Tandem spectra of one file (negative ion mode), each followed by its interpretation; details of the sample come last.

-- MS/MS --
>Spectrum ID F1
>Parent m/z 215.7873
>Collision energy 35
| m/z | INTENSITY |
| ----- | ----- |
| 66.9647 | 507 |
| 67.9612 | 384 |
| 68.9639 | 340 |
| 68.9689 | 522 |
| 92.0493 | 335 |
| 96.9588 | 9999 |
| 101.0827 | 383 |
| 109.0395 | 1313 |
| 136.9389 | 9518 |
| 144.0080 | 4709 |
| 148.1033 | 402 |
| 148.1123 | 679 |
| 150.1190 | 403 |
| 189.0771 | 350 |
Reads as inorganic or metal-containing ion. Confidence 0.80. The spectrum may be mixed. tR 14.8 min.

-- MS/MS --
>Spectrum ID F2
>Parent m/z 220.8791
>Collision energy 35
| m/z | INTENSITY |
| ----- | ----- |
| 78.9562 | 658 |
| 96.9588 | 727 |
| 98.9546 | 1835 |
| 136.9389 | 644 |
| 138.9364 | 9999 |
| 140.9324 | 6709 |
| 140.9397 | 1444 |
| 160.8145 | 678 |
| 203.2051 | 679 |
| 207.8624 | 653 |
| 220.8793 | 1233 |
Reads as inorganic or metal-containing ion. Confidence 0.65. tR 15.0 min.

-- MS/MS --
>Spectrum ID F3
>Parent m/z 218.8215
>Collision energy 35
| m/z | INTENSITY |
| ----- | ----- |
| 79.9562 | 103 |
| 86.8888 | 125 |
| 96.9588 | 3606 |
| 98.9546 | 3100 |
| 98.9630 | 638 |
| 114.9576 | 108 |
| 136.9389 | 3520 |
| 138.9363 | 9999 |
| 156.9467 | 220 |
Reads as inorganic or metal-containing ion. Confidence 0.65. tR 15.1 min.

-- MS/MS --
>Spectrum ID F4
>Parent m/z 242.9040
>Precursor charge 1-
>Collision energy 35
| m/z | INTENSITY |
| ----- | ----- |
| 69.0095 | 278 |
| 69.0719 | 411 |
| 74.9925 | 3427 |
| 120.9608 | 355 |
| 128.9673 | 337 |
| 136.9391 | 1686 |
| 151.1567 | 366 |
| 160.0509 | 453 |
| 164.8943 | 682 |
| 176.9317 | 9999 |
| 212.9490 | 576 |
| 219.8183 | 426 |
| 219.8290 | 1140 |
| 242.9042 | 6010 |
Reads as inorganic or metal-containing ion. Confidence 0.80. tR 15.9 min.

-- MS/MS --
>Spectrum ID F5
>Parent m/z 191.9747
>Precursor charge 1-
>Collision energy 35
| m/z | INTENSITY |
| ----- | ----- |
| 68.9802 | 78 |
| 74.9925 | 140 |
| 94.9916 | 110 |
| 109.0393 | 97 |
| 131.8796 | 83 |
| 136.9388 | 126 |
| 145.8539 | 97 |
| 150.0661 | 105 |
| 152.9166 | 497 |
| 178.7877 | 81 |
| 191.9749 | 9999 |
Reads as inorganic or metal-containing ion. Confidence 0.65. tR 17.3 min.

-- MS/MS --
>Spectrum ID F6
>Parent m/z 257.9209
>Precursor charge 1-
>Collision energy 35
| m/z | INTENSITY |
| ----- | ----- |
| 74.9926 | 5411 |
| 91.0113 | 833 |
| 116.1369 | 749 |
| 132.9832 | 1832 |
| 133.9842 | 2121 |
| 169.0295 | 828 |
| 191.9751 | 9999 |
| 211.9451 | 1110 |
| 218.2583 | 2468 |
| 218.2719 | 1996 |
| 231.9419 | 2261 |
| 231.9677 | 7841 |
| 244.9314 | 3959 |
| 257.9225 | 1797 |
Reads as inorganic or metal-containing ion. Confidence 0.80. tR 18.7 min.

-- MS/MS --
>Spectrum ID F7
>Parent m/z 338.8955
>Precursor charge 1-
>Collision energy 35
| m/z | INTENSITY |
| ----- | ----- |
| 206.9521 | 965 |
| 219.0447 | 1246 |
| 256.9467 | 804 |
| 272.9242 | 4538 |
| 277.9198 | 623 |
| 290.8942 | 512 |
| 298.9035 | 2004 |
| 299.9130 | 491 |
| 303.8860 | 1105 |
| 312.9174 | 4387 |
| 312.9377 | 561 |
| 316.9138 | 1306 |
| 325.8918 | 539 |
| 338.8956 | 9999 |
Reads as inorganic or metal-containing ion. Confidence 0.80. tR 18.9 min.

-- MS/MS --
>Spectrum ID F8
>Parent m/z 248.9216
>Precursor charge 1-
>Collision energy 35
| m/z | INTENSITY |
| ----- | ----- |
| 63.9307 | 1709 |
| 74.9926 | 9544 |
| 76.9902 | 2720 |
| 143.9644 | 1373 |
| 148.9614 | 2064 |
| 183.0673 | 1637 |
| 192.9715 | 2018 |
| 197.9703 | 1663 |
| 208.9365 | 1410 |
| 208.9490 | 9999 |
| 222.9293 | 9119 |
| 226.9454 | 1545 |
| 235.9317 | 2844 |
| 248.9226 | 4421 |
Reads as inorganic or metal-containing ion. Confidence 0.65. tR 21.1 min.

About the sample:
Acquired on: Q Exactive
Material: marine particulate matter on filter
Setting: Puget Sound seawater, 8 m depth, summer
Latitude and longitude as deposited: 48.15 N, 123.01 W
Treatment: 13C7,15N-labelled homarine
Time: 6 hours
Method: HILIC negative mode DDA
Dose: 90 nM
Study: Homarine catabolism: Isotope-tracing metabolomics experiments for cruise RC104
